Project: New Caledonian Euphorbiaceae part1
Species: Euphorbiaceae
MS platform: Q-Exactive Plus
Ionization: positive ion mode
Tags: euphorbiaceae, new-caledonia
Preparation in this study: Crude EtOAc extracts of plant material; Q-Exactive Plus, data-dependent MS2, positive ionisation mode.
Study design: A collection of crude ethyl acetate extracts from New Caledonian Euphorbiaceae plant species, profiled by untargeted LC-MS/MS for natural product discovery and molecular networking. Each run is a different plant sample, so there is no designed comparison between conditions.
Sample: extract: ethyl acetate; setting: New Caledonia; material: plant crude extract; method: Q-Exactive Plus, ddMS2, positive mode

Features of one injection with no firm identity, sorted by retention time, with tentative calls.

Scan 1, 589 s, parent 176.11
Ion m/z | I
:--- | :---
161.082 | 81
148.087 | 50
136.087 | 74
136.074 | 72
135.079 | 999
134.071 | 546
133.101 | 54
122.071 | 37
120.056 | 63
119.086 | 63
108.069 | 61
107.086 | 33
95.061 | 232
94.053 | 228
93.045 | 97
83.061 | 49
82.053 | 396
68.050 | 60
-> Not annotated.

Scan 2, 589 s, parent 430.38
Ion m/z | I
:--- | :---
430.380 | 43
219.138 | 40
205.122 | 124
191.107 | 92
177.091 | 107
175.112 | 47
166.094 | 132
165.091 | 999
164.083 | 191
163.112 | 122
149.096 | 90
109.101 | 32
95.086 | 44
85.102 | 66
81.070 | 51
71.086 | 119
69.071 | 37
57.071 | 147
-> By mass alone: 149.096 C10H13O+, 85.102 C6H13+, 81.070 C6H9+, 71.086 C5H11+, 57.071 C4H9+. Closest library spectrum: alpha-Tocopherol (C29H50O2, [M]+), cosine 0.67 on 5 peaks; too weak to name it.

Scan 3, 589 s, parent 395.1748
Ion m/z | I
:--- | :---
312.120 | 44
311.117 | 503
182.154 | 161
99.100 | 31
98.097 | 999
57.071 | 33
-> By mass alone: 98.097 C6H12N+.

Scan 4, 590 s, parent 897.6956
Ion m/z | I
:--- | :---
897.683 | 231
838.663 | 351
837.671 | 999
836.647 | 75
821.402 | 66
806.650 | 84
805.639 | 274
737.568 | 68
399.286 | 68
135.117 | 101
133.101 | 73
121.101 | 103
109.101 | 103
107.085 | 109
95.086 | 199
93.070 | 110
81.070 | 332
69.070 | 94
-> By mass alone: 109.101 C8H13+, 107.085 C8H11+, 95.086 C7H11+, 93.070 C7H9+, 81.070 C6H9+, 69.070 C5H9+.

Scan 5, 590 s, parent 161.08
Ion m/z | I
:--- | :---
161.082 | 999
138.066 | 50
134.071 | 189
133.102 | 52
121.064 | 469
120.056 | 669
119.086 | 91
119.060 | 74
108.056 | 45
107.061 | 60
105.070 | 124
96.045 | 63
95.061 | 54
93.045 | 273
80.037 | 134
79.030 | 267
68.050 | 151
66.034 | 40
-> By mass alone: 108.056 C5H6N3+, 107.061 C6H7N2+, 96.045 C5H6NO+, 95.061 C5H7N2+, 93.045 C5H5N2+, 79.030 C4H3N2+, 68.050 C4H6N+, 66.034 C4H4N+.

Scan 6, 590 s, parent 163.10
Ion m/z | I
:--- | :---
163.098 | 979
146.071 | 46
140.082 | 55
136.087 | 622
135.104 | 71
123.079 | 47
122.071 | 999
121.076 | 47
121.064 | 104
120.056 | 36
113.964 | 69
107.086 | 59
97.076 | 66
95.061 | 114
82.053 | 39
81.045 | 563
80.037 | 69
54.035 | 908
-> By mass alone: 107.086 C8H11+, 95.061 C5H7N2+, 81.045 C4H5N2+, 54.035 C3H4N+.

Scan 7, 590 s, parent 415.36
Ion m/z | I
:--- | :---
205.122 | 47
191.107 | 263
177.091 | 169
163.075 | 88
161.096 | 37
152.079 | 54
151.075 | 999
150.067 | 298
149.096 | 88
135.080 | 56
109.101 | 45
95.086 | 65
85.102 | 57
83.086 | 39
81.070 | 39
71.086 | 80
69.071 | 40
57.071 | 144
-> By mass alone: 135.080 C9H11O+, 95.086 C7H11+, 85.102 C6H13+, 71.086 C5H11+, 57.071 C4H9+.

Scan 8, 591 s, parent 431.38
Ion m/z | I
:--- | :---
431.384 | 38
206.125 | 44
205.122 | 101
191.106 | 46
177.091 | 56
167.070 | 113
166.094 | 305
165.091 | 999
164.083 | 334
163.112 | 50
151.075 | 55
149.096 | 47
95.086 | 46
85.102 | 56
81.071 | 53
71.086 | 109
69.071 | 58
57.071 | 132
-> By mass alone: 85.102 C6H13+, 81.071 C6H9+, 71.086 C5H11+, 69.071 C5H9+, 57.071 C4H9+.
